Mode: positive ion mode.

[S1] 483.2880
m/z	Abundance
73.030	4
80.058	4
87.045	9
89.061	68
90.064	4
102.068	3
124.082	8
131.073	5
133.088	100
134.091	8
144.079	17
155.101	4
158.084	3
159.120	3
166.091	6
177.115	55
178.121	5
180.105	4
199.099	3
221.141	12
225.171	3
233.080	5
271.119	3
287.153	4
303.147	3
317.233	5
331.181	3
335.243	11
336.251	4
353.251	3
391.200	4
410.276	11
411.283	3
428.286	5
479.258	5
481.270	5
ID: Fragments with one fitting formula: 89.061 C4H9O2+, 87.045 C4H7O2+. Possible markers: 89.061 (polyethylene glycol unit). Formula: undetermined. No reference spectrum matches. RT = 4.3 min

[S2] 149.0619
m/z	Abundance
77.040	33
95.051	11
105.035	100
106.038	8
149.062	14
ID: Formula candidates: C6H13O2S+ 0.13. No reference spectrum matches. RT = 4.3 min

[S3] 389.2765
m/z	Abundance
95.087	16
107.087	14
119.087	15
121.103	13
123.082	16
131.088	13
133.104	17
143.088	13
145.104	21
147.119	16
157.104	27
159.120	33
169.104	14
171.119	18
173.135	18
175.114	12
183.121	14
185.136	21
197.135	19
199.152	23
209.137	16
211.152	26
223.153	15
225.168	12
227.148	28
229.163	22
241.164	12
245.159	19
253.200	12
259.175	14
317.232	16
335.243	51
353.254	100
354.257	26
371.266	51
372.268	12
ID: Mass differences fit H2O to 371.266, 2 H2O to 353.254, 3 H2O to 335.243. Fragments with one fitting formula: 107.087 C8H11+, 95.087 C7H11+. Formula: undetermined. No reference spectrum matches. RT = 4.9 min

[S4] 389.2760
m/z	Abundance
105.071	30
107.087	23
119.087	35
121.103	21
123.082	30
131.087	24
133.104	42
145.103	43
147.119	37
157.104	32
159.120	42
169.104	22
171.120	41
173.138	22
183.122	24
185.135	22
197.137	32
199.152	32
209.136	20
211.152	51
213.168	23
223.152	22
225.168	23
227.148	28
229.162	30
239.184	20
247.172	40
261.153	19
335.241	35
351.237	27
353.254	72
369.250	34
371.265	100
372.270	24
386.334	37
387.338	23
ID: Mass differences fit H2O to 371.265, 2 H2O to 353.254. Fragments with one fitting formula: 121.103 C9H13+, 107.087 C8H11+. Formula: undetermined. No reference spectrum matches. RT = 4.8 min

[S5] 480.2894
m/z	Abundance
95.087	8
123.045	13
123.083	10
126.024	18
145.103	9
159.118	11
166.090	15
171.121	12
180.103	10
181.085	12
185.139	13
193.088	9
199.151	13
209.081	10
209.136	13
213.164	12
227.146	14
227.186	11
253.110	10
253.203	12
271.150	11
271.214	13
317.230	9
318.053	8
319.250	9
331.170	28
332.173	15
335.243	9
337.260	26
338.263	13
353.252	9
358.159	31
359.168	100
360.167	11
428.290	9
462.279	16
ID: Mass differences fit H2O to 462.279. Fragments with one fitting formula: 95.087 C7H11+. Formula: undetermined. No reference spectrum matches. RT = 4.7 min

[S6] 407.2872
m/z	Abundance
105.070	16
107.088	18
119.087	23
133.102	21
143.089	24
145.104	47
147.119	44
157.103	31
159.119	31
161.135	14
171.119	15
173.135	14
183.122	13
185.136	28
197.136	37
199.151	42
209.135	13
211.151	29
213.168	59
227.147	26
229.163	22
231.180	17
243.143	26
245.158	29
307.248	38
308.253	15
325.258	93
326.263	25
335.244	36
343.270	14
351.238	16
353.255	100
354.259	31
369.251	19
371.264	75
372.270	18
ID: Mass differences fit 2 H2O to 371.264, 3 H2O to 353.255, CH2O2 + H2O to 343.270. Fragments with one fitting formula: 105.070 C8H9+. Formula: undetermined. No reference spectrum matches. RT = 4.8 min

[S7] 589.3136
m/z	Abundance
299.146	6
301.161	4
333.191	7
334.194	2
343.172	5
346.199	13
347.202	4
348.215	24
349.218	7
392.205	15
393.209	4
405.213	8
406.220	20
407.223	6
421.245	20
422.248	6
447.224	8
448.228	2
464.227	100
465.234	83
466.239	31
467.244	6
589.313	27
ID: Formula candidates: C31H45N2O9+ 0.22. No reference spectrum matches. RT = 4.8 min

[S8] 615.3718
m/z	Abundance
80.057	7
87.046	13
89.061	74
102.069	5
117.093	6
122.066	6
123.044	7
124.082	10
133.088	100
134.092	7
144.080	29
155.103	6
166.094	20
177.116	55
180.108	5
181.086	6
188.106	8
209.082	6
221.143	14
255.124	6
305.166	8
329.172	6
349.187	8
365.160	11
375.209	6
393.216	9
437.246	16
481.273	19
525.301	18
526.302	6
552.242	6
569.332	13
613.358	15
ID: Mass differences fit C2H6O to 569.332. Fragments with one fitting formula: 117.093 C6H13O2+, 89.061 C4H9O2+. Possible markers: 89.061 (polyethylene glycol unit). Formula: undetermined. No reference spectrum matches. RT = 4.5 min

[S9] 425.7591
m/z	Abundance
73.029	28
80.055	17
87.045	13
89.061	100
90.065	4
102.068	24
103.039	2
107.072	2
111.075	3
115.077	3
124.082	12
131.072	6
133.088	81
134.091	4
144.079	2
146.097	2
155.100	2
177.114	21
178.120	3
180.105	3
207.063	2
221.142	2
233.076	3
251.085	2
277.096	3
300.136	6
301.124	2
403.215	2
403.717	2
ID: Fragments with one fitting formula: 89.061 C4H9O2+, 87.045 C4H7O2+, 73.029 C3H5O2+. Possible markers: 89.061 (polyethylene glycol unit). Formula: undetermined. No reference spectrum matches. RT = 4.2 min

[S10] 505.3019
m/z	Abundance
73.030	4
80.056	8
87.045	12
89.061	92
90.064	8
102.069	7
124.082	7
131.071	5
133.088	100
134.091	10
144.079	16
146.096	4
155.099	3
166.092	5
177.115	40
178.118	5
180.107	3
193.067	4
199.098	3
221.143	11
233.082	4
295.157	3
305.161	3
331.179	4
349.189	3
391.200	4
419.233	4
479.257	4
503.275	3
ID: Fragments with one fitting formula: 89.061 C4H9O2+, 87.045 C4H7O2+. Possible markers: 89.061 (polyethylene glycol unit). Formula: undetermined. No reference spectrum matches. RT = 4.3 min

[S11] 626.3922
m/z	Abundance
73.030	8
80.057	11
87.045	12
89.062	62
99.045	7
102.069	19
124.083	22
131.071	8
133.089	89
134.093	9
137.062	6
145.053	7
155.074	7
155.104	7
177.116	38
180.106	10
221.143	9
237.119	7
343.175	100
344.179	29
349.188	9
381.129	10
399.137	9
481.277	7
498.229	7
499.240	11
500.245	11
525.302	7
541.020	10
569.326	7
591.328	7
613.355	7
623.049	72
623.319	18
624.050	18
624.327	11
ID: Fragments with one fitting formula: 87.045 C4H7O2+, 73.030 C3H5O2+. Formula: undetermined. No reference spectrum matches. RT = 4.5 min

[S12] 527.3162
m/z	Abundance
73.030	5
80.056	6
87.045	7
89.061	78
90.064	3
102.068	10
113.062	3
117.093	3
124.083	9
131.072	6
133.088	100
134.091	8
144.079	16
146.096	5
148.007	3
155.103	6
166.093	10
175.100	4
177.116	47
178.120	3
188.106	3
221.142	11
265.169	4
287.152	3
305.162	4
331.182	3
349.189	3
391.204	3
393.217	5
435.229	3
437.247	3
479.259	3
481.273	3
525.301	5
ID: Fragments with one fitting formula: 89.061 C4H9O2+, 87.045 C4H7O2+. Possible markers: 89.061 (polyethylene glycol unit). Formula: undetermined. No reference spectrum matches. RT = 4.3 min

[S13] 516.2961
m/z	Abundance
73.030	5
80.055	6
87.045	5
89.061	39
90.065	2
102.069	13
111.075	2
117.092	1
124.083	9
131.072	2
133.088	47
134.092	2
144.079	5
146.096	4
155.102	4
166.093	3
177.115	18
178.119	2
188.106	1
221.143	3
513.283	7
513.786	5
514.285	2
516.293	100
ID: Fragments with one fitting formula: 89.061 C4H9O2+, 87.045 C4H7O2+, 73.030 C3H5O2+. Possible markers: 89.061 (polyethylene glycol unit). Formula: undetermined. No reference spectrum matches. RT = 4.3 min

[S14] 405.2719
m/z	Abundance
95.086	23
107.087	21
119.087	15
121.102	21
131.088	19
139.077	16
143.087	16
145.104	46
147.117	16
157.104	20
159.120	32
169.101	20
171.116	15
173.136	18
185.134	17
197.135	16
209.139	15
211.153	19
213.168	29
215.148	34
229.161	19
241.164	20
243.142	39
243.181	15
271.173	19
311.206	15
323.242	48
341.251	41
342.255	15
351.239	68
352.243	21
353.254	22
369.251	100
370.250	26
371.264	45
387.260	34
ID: Mass differences fit H2O to 387.260, 2 H2O to 369.251, 3 H2O to 351.239. Fragments with one fitting formula: 147.117 C11H15+, 121.102 C9H13+, 107.087 C8H11+, 95.086 C7H11+. Formula: undetermined. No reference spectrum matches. RT = 4.8 min

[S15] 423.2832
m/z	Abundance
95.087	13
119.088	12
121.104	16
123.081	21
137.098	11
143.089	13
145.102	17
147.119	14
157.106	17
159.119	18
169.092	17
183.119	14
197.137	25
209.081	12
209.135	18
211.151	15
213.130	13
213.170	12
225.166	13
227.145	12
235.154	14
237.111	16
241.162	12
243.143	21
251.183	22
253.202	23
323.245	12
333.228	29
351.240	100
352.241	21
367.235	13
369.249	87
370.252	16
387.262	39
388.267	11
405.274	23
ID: Mass differences fit H2O to 405.274, 2 H2O to 387.262, 3 H2O to 369.249. Fragments with one fitting formula: 95.087 C7H11+. Formula: undetermined. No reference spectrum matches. RT = 4.6 min

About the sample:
Species: Homo sapiens
Instrument: maXis
Study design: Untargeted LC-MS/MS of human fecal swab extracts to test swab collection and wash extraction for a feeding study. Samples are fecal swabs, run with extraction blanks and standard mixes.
Sample metadata: method: C18 RP-UHPLC, positive ESI, Bruker maXis Impact HD; extract: 90% ethanol, resuspended in 50% methanol; material: feces (swab extract)
Dataset: feeding study
